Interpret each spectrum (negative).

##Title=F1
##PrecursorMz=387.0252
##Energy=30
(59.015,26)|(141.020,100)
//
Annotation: Probably not a sample metabolite as such: salt cluster ion, C10H15O10Na4-. Estimated probability 0.86. It comes off at 362 s.

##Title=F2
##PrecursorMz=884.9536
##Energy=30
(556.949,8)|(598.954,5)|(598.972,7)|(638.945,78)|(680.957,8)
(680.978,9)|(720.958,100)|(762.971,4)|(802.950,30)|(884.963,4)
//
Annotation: Probably not a sample metabolite as such: salt cluster ion, C18H31O23PNa7K2-. Estimated probability 0.82. It comes off at 363 s.

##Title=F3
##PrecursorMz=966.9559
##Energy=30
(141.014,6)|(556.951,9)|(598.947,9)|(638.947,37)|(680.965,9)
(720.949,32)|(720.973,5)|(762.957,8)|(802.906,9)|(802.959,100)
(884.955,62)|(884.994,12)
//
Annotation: Probably not a sample metabolite as such: salt cluster ion, C20H34O25PNa8K2-. Estimated probability 0.83. It comes off at 362 s.

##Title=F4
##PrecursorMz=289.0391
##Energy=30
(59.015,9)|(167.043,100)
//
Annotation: Likely inorganic or metal-containing ion. A better scan would help confirm this. Estimated probability 0.77. It comes off at 365 s.

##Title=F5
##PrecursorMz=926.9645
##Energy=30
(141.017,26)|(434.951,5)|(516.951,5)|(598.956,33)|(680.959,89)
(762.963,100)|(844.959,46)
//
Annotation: Probably not a sample metabolite as such: salt cluster ion, C20H33O24PNa7K2-. Estimated probability 0.91. It comes off at 362 s.

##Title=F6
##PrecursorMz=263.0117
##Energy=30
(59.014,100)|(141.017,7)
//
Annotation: Probably not a sample metabolite as such: salt cluster ion, C6H10O7Na3-. Estimated probability 0.97. It comes off at 364 s.

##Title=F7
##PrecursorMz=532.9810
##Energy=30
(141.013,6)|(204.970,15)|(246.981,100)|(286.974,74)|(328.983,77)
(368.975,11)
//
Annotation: Likely inorganic or metal-containing ion. Estimated probability 0.80. It comes off at 363 s.

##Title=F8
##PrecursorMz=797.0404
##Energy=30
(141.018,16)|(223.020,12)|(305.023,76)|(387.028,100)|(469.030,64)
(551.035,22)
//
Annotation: Probably not a sample metabolite as such: salt cluster ion, C20H30O20Na9-. Estimated probability 0.83. It comes off at 363 s.

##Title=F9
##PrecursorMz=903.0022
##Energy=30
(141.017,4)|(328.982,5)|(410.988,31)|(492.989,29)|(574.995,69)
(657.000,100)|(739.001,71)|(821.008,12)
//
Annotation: Probably not a sample metabolite as such: salt cluster ion, C20H31O22F3Na8K-. Estimated probability 0.91. It comes off at 362 s.

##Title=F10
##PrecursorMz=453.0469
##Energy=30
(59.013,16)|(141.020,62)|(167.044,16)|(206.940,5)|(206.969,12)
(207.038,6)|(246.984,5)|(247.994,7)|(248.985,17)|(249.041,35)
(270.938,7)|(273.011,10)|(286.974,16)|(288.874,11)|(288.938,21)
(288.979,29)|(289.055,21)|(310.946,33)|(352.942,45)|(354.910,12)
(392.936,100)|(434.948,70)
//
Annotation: Likely inorganic or metal-containing ion. A better scan would help confirm this. Estimated probability 0.68. It comes off at 365 s.

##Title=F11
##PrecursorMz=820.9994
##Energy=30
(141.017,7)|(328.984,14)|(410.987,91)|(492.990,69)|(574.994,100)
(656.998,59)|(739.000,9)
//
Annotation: Probably not a sample metabolite as such: salt cluster ion, C16H26N2O23Na9-. Estimated probability 0.86. It comes off at 362 s.

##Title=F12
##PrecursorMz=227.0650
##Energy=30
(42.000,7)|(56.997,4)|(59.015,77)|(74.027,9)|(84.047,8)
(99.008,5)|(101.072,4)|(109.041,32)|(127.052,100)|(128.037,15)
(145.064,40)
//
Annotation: Small ions: 99.008 C4H3O3-, 59.015 C2H3O2-. Formula: undetermined. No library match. It comes off at 364 s.

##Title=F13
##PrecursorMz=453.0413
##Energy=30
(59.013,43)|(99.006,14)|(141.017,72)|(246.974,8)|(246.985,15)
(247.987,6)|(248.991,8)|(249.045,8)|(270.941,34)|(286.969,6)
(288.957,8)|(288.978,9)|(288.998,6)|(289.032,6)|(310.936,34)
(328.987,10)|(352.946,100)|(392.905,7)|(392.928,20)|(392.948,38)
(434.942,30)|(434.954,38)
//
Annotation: Likely inorganic or metal-containing ion. A better scan would help confirm this. Estimated probability 0.62. It comes off at 364 s.

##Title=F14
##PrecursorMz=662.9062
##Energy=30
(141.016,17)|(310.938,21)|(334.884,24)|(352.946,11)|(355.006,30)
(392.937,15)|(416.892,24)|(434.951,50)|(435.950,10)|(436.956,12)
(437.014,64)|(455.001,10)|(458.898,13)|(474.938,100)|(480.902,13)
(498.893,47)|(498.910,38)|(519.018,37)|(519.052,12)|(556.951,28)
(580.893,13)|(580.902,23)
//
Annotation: Likely inorganic or metal-containing ion. A better scan would help confirm this. Estimated probability 0.78. It comes off at 365 s.

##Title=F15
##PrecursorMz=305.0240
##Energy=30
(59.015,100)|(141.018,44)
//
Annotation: Probably not a sample metabolite as such: salt cluster ion, C8H12O8Na3-. Estimated probability 0.97. It comes off at 363 s.

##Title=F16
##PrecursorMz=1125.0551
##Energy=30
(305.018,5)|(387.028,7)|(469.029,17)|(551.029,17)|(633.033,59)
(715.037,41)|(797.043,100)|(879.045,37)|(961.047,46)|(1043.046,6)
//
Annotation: Probably not a sample metabolite as such: salt cluster ion, C28H42O28Na13-. Estimated probability 0.58. It comes off at 363 s.

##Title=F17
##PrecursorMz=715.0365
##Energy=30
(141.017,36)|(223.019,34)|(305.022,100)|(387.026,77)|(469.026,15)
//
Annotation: Probably not a sample metabolite as such: salt cluster ion, C18H27O18Na8-. Estimated probability 0.83. It comes off at 362 s.

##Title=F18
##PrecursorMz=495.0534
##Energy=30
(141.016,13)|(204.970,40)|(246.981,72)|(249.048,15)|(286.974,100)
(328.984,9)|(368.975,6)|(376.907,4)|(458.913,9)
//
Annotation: Likely inorganic or metal-containing ion. Estimated probability 0.80. The spectrum may be mixed. It comes off at 365 s.

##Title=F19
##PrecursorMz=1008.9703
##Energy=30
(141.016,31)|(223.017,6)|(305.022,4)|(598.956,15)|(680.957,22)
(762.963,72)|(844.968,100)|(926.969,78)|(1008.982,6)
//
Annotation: Probably not a sample metabolite as such: salt cluster ion, C22H36O26PNa8K2-. Estimated probability 0.90. It comes off at 363 s.

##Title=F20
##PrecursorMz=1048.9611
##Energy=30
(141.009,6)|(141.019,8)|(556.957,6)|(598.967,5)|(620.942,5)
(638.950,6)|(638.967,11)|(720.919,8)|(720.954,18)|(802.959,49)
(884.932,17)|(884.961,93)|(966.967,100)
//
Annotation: Probably not a sample metabolite as such: salt cluster ion, C22H37O27PNa9K2-. Estimated probability 0.74. It comes off at 363 s.

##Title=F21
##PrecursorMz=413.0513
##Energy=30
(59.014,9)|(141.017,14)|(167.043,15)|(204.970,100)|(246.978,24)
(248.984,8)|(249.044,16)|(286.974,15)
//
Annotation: Likely inorganic or metal-containing ion. Estimated probability 0.80. It comes off at 364 s.

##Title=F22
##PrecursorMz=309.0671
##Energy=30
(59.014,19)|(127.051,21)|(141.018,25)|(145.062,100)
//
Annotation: Small ions: 59.014 C2H3O2-. Formula candidates: C8H13N4O9- 0.17. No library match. It comes off at 365 s.

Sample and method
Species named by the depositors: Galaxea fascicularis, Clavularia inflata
Instrument: ABI Sciex 6600 TripleTOF
Method: HILIC, negative mode
Material: whole coral holobiont
Treatment: heat stress (33 °C)
Time: 72 h
Sample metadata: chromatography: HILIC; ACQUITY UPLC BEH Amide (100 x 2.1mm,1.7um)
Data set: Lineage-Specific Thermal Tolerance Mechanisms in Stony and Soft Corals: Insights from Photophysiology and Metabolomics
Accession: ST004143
